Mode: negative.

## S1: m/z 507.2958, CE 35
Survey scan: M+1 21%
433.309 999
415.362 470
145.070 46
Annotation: Tentative composition C28H43O8-. This scan alone may not settle the call. Some main peaks are unassigned, so the spectrum may be mixed. Retention 4396 s.

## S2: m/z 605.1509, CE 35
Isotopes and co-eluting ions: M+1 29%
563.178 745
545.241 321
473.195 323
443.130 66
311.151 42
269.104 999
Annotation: Tentative composition C28H29O15-. This scan alone may not settle the call. Some main peaks are unassigned, so the spectrum may be mixed. Retention 4398 s.

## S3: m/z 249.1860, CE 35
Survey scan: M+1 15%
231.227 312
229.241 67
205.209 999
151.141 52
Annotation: Tentative composition C16H25O2-. This scan alone may not settle the call. Some main peaks are unassigned, so the spectrum may be mixed. Retention 4401 s.

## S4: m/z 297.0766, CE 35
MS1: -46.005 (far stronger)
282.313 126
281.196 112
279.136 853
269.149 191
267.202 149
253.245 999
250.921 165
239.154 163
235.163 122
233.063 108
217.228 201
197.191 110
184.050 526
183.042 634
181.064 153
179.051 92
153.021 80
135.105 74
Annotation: Tentative composition C17H13O5-. Some main peaks are unassigned, so the spectrum may be mixed. Retention 4423 s.

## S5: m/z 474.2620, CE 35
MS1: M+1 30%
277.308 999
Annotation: Tentative composition C23H41NO7P-. This scan alone may not settle the call. Some main peaks are unassigned, so the spectrum may be mixed. Retention 4430 s.

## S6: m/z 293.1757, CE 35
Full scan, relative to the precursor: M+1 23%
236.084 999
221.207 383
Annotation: Tentative composition C17H25O4-. Some main peaks are unassigned, so the spectrum may be mixed. Retention 4437 s.

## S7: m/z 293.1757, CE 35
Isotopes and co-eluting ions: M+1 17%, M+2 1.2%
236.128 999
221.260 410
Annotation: Tentative composition C17H25O4-. Some main peaks are unassigned, so the spectrum may be mixed. Retention 4439 s.

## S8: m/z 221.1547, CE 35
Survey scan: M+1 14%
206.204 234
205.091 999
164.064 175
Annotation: Tentative composition C14H21O2-. This scan alone may not settle the call. Some main peaks are unassigned, so the spectrum may be mixed. Retention 4444 s.

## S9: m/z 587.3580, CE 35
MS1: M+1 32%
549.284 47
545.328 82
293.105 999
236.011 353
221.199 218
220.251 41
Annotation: Tentative composition C34H51O8-. Retention 4449 s.

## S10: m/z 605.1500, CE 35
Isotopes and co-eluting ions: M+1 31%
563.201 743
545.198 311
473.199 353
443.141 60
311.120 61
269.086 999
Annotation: Tentative composition C28H29O15-. This scan alone may not settle the call. Some main peaks are unassigned, so the spectrum may be mixed. Retention 4454 s.

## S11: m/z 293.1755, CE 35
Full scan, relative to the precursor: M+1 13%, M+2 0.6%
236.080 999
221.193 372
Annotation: Tentative composition C17H25O4-. Some main peaks are unassigned, so the spectrum may be mixed. Retention 4460 s.

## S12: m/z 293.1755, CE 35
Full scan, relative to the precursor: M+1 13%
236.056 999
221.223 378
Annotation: Tentative composition C17H25O4-. Some main peaks are unassigned, so the spectrum may be mixed. Retention 4463 s.

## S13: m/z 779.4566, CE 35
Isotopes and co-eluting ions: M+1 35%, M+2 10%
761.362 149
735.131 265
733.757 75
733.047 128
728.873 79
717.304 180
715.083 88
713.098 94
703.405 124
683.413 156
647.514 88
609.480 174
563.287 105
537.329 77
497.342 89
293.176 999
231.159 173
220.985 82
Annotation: Tentative composition C42H67O13-. Retention 4463 s.
Annotated peaks: 293.176 = C17H25O4-; 537.329 = C26H49O11-; 563.287 = C30H43O10-; 703.405 = C39H59O11- loss of C3H8O2

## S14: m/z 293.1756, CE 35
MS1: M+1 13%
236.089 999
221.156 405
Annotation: Tentative composition C17H25O4-. Some main peaks are unassigned, so the spectrum may be mixed. Retention 4465 s.

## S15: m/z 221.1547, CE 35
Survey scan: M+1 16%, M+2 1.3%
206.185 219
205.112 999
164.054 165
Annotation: Tentative composition C14H21O2-. This scan alone may not settle the call. Some main peaks are unassigned, so the spectrum may be mixed. Retention 4466 s.

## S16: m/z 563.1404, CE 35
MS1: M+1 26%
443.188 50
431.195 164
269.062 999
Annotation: Tentative composition C26H27O14-. Retention 4480 s.

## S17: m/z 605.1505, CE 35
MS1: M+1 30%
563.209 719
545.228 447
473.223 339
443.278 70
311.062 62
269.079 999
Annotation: Tentative composition C28H29O15-. This scan alone may not settle the call. Some main peaks are unassigned, so the spectrum may be mixed. Retention 4485 s.

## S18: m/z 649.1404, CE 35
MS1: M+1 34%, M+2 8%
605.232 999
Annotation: Tentative composition C29H29O17-. This scan alone may not settle the call. Some main peaks are unassigned, so the spectrum may be mixed. Retention 4485 s.

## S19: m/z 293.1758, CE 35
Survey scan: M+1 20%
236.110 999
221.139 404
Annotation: Tentative composition C17H25O4-. Some main peaks are unassigned, so the spectrum may be mixed. Retention 4489 s.

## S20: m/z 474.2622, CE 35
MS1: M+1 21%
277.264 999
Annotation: Tentative composition C23H41NO7P-. This scan alone may not settle the call. Retention 4491 s.

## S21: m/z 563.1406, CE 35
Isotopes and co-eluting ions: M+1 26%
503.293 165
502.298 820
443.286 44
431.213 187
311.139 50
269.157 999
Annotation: Tentative composition C26H27O14-. This scan alone may not settle the call. Some main peaks are unassigned, so the spectrum may be mixed. Retention 4512 s.

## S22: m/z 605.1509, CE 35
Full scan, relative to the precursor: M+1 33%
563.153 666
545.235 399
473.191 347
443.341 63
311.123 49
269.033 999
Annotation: Tentative composition C28H29O15-. This scan alone may not settle the call. Some main peaks are unassigned, so the spectrum may be mixed. Retention 4516 s.

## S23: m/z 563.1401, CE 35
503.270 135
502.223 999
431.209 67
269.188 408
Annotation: Tentative composition C26H27O14-. This scan alone may not settle the call. Some main peaks are unassigned, so the spectrum may be mixed. The spectrum may be mixed. Retention 4534 s.

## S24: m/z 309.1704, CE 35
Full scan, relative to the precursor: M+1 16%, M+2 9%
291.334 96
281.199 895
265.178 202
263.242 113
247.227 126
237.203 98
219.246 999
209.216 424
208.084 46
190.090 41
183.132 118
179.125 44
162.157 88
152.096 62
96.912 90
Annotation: Tentative composition C17H25O5-. This scan alone may not settle the call. Some main peaks are unassigned, so the spectrum may be mixed. Retention 4543 s.

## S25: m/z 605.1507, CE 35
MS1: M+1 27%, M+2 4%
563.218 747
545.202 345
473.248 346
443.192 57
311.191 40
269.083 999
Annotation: Tentative composition C28H29O15-. This scan alone may not settle the call. Some main peaks are unassigned, so the spectrum may be mixed. Retention 4545 s.

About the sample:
Listed for the study as a whole: Petroselinum crispum, blank sample
Instrument: LTQ-FT (Thermo Fisher Scientific)
Sample metadata: treatment: greenhouse grown; tissue: shoot; organism: Petroselinum crispum; cultivar: Paramount
Title: LC-MS analysis of parsley
Repository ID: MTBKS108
